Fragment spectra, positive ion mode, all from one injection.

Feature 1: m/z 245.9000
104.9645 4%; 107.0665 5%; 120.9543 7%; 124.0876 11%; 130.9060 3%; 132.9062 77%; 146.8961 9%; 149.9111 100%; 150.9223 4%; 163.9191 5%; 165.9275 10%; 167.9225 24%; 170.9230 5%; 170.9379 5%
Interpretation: Likely inorganic or metal-containing ion. Observed at 0.4 min.

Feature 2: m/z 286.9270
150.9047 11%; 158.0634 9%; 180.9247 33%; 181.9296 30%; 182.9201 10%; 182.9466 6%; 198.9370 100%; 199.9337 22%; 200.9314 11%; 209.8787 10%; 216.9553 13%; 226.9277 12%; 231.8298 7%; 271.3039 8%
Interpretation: Likely inorganic or metal-containing ion. Observed at 0.4 min.

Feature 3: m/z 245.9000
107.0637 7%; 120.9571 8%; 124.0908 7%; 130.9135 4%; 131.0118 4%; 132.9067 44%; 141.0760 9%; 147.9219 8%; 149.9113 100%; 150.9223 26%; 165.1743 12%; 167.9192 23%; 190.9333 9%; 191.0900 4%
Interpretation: Likely inorganic or metal-containing ion. Observed at 0.4 min.
